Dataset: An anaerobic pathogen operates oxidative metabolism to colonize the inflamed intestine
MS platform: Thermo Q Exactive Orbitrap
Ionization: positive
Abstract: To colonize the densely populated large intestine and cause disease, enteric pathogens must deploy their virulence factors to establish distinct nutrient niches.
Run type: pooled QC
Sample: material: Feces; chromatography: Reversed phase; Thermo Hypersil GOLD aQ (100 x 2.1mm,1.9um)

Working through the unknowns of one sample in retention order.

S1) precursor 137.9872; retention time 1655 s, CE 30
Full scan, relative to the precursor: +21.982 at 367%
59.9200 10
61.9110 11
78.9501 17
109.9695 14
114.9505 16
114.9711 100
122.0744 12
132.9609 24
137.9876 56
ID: Reads as inorganic or metal-containing ion.

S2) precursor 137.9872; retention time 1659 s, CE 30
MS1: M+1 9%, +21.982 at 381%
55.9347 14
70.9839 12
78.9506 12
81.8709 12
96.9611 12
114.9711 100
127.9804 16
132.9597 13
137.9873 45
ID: Reads as inorganic or metal-containing ion.

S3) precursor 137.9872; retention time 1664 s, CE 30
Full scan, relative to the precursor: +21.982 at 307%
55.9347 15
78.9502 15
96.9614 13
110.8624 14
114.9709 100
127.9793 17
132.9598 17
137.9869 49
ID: Reads as inorganic or metal-containing ion.

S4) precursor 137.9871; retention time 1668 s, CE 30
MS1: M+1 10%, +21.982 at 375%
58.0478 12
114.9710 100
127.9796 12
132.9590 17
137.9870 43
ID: Reads as inorganic or metal-containing ion.

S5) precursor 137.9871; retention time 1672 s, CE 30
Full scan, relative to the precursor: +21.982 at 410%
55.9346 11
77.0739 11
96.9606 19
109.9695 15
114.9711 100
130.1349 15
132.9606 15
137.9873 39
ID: Reads as inorganic or metal-containing ion.

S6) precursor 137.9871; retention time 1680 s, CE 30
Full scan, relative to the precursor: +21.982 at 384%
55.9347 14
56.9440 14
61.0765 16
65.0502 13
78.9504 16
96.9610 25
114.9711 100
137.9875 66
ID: Reads as inorganic or metal-containing ion.

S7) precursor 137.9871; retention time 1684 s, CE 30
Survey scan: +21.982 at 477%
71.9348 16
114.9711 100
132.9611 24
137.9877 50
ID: Reads as inorganic or metal-containing ion. A better scan would help confirm this.

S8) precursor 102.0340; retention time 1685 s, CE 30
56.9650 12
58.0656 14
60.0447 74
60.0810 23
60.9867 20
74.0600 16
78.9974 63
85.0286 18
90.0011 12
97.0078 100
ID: Unknown. The spectrum may be mixed.

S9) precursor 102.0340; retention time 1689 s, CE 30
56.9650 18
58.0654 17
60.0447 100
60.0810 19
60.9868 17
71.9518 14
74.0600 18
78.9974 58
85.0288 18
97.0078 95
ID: No confident match or formula. The spectrum may be mixed.

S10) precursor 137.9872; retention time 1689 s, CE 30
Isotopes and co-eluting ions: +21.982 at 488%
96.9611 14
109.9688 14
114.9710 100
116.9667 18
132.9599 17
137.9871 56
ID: Reads as inorganic or metal-containing ion.

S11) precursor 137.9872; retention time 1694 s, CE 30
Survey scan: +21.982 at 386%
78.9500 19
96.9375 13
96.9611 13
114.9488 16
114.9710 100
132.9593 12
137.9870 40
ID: Reads as inorganic or metal-containing ion.

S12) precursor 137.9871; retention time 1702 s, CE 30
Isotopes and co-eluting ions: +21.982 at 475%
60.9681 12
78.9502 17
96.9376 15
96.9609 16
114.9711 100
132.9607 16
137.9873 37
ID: Reads as inorganic or metal-containing ion.

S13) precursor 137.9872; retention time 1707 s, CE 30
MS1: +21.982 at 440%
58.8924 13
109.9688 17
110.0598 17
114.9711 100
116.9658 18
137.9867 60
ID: Reads as inorganic or metal-containing ion.

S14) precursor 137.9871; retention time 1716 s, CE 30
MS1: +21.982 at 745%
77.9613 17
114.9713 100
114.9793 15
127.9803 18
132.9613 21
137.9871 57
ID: Reads as inorganic or metal-containing ion.

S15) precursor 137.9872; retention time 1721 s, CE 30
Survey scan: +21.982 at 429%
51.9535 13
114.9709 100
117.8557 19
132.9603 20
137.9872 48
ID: Reads as inorganic or metal-containing ion.

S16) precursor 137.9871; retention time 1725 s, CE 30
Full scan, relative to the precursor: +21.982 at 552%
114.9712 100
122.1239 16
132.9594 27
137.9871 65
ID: Reads as inorganic or metal-containing ion. A better scan would help confirm this.

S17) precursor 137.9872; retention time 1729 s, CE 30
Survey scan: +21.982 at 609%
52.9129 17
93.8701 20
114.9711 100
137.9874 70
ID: Reads as inorganic or metal-containing ion. A better scan would help confirm this.

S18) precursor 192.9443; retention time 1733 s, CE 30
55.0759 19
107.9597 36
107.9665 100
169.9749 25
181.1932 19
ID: Reads as inorganic or metal-containing ion.

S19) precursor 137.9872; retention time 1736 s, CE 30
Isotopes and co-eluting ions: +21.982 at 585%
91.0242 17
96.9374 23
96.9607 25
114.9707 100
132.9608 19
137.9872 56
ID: Reads as inorganic or metal-containing ion.

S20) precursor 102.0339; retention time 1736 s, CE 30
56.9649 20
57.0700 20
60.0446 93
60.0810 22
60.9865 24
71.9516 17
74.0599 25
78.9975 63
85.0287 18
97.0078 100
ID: Not annotated. The spectrum may be mixed.

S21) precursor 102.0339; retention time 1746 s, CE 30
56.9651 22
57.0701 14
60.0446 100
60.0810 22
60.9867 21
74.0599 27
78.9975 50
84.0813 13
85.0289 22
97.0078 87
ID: No annotation. The spectrum may be mixed.

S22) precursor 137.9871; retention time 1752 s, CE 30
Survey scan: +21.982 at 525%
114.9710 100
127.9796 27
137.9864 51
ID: Reads as inorganic or metal-containing ion. A better scan would help confirm this.

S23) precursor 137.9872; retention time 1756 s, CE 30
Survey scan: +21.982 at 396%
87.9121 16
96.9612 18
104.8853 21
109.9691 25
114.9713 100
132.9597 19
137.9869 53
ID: Reads as inorganic or metal-containing ion.

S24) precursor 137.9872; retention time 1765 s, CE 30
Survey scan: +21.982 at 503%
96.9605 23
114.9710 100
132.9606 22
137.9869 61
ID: Reads as inorganic or metal-containing ion.

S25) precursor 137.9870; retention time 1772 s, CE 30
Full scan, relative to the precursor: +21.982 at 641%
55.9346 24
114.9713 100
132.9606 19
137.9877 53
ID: Reads as inorganic or metal-containing ion.

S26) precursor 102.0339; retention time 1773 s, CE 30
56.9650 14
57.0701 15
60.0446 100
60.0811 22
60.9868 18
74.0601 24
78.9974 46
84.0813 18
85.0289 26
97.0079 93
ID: Unassigned. The spectrum may be mixed.

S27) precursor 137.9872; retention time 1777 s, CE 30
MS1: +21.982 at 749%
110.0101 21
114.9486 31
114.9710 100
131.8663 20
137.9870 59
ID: Reads as inorganic or metal-containing ion.

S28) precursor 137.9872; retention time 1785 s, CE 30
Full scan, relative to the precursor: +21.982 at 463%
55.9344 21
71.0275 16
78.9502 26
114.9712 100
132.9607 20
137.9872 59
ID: Reads as inorganic or metal-containing ion.

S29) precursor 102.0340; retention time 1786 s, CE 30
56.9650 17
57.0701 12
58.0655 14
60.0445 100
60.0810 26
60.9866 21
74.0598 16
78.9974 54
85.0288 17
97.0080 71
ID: No confident match or formula. The spectrum may be mixed.

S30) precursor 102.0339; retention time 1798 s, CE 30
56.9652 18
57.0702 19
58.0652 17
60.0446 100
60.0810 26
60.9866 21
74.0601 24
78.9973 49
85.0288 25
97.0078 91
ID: No annotation. The spectrum may be mixed.
